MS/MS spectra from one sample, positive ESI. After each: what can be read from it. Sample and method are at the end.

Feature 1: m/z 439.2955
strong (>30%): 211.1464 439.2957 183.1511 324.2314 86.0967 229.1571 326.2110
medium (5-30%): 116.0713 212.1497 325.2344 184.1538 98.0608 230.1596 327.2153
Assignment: Fragments with one fitting formula: 116.0713 C5H10NO2+, 86.0967 C5H12N+. Eluted at 2.6 min.

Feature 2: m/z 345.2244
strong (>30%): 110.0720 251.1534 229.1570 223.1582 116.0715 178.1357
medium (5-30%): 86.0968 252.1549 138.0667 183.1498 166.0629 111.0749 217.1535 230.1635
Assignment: Probably not a sample metabolite as such: magnesium adduct ion, MgC13H34N2O5Na+. Eluted at 2.6 min.

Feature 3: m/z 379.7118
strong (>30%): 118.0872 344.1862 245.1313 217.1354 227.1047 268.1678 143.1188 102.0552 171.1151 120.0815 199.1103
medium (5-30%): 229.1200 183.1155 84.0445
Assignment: Fragments with one fitting formula: 143.1188 C7H15N2O+, 118.0872 C5H12NO2+, 102.0552 C4H8NO2+, 84.0445 C4H6NO+. Eluted at 2.7 min.

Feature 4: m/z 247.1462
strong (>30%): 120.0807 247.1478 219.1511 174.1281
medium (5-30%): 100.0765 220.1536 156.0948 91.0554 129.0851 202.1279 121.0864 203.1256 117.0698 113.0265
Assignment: Neutral losses: CO to 219.1511. Fragments with one fitting formula: 120.0807 C8H10N+, 117.0698 C9H9+. Eluted at 2.7 min.

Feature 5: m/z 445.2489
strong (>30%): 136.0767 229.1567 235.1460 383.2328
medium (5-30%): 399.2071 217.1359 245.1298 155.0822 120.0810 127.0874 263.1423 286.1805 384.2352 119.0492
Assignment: Neutral losses: C2H6O to 399.2071. Fragments with one fitting formula: 120.0810 C8H10N+. Eluted at 2.8 min.

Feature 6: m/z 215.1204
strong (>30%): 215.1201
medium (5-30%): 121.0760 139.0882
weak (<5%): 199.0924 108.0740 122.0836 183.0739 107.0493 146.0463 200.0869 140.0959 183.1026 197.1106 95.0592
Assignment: Neutral losses: H2O to 197.1106. Eluted at 2.8 min.

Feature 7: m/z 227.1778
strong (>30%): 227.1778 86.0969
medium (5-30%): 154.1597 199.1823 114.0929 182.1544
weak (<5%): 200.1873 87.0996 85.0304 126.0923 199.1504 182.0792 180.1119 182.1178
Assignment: Neutral losses: CO to 199.1823, CH3NO to 182.1544. Fragments with one fitting formula: 154.1597 C10H20N+, 86.0969 C5H12N+. Eluted at 2.8 min.

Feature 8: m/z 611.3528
strong (>30%): 245.1160
medium (5-30%): 197.1310 [C15H17+] 169.1352 296.1995 [C20H26NO+] 583.3305 86.0966 [C5H12N+] 246.1182 395.2680 217.1354 342.1852 [C24H24NO+] 120.0818 [C8H10N+] 195.1147 [C15H15+] 229.1564 295.1909
Assignment: Best ion formula, uncertain: C32H47N6O6+. This ion alone may not settle the call. Eluted at 2.8 min.

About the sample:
Study organism: Escherichia coli
Mass spectrometer: maXis 4G
Study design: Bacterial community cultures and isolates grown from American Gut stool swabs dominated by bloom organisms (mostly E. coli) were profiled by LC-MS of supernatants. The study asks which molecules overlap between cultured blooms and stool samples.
Medium: tryptic soy broth
Material: culture supernatant
Extract: solid-phase extraction, methanol eluate
Data set: AMG Bloom Attack
Tags: bacteria, cultures, bloom
MassIVE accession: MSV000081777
